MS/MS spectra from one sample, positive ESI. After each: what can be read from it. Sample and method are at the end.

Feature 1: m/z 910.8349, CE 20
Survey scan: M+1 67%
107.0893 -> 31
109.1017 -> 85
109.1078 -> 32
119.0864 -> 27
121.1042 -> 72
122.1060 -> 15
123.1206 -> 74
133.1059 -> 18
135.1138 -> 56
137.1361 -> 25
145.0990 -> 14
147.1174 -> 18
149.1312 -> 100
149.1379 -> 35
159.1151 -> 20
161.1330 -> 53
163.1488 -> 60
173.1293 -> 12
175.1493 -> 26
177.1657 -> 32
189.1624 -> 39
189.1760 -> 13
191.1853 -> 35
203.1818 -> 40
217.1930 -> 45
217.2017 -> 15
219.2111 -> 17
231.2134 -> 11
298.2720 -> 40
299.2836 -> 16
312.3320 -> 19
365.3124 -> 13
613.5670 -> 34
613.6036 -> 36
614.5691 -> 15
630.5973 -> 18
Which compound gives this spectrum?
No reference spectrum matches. No formula scored well. Small ions: 163.1488 C12H19+, 161.1330 C12H17+, 147.1174 C11H15+, 119.0864 C9H11+, 109.1017 C8H13+. tR 10.0 min.

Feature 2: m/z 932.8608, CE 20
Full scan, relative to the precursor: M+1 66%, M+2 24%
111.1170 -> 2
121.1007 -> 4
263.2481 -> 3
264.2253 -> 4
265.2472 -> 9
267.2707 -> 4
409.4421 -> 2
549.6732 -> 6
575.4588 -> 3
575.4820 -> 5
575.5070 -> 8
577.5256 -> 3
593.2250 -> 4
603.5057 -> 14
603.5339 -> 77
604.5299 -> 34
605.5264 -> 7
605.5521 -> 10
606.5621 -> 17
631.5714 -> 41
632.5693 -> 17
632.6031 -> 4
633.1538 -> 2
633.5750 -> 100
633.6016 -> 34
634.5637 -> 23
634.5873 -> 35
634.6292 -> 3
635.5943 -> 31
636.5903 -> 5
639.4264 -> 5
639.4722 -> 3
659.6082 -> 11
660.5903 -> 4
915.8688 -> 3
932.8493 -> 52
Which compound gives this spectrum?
Ion formula C59H114NO6+; adduct and structure open. A better scan would help confirm this. Estimated probability 0.98. tR 10.0 min.

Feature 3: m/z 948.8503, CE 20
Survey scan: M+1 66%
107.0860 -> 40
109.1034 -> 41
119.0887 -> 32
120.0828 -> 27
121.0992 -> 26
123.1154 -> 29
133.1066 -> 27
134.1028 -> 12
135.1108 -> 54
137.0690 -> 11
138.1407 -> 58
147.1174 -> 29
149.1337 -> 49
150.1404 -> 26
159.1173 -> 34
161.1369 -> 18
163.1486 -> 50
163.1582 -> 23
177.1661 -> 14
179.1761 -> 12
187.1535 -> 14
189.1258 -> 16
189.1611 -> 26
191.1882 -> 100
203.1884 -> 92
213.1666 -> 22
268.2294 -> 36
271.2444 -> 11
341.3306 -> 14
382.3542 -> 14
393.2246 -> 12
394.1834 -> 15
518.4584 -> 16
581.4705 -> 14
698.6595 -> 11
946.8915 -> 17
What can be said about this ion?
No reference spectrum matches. No formula scored well. Small ions: 163.1486 C12H19+, 159.1173 C12H15+, 149.1337 C11H17+, 147.1174 C11H15+, 107.0860 C8H11+. tR 10.0 min.

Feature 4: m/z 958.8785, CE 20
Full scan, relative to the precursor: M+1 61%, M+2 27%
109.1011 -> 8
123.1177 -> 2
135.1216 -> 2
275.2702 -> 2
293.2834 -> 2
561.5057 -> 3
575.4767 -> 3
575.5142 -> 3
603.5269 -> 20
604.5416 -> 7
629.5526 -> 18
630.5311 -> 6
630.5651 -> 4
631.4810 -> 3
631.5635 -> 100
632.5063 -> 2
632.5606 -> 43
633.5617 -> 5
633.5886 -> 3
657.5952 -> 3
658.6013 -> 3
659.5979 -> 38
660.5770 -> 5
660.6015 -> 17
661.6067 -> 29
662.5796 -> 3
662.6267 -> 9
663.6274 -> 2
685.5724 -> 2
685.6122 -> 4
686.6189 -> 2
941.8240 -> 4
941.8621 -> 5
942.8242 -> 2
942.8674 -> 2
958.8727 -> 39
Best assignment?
Ion formula C61H116NO6+; adduct and structure open. Class: Glycerolipids. Estimated probability 0.95. tR 10.0 min.

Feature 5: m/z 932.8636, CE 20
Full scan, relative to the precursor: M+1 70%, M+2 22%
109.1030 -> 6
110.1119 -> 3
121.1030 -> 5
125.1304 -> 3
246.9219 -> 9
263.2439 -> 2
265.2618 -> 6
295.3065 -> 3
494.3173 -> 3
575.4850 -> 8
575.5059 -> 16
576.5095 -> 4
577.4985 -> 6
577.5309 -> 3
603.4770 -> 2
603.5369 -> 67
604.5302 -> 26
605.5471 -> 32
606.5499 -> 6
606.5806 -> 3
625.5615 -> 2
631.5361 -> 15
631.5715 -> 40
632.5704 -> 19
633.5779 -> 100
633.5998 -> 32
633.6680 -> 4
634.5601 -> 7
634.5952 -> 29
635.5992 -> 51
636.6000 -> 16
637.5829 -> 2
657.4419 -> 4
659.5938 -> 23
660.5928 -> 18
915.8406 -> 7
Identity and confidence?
Ion formula C59H114NO6+; adduct and structure open. A better scan would help confirm this. Estimated probability 0.98. tR 10.0 min.

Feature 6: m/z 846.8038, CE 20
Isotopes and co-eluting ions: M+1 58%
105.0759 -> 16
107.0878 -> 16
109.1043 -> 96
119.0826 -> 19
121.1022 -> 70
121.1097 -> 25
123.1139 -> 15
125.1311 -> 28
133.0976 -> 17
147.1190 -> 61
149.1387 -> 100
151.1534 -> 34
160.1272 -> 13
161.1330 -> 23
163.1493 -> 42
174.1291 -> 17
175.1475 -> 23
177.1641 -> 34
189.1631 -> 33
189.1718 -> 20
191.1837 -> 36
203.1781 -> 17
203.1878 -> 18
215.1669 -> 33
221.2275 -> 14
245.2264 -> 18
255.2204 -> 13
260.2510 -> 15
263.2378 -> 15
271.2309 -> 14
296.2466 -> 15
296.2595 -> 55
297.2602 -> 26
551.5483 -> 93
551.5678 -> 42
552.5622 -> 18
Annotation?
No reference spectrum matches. No formula scored well. Small ions: 174.1291 C12H16N+, 163.1493 C12H19+, 161.1330 C12H17+. tR 10.0 min.

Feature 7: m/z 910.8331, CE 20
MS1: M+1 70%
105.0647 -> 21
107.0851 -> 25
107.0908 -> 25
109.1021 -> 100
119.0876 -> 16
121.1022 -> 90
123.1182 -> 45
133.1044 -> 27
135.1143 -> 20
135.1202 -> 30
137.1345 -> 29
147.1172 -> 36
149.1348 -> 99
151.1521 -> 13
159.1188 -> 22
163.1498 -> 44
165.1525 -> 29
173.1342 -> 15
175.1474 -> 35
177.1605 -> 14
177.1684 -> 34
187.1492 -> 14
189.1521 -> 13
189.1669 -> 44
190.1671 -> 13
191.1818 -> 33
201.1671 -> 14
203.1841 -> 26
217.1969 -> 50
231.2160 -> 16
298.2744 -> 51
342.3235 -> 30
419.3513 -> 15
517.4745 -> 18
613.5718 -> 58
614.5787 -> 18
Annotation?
Tentative composition C63H108NO2+. tR 10.0 min.

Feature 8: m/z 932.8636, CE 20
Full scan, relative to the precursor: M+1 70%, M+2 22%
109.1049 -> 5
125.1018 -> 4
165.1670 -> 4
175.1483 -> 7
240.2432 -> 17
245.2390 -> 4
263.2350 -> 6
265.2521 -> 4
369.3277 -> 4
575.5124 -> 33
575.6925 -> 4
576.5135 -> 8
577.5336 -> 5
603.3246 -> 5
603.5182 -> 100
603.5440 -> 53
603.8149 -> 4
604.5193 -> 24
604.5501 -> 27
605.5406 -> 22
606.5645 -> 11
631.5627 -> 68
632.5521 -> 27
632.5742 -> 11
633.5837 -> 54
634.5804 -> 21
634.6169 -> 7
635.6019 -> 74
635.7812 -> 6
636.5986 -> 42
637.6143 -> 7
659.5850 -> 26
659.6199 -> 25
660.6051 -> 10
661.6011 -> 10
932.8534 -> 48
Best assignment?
Ion formula C59H114NO6+; adduct and structure open. Estimated probability 0.97. tR 10.0 min.

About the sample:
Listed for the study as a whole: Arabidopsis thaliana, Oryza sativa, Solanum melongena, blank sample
MS platform: Waters XEVO-G2QTOF
Dataset: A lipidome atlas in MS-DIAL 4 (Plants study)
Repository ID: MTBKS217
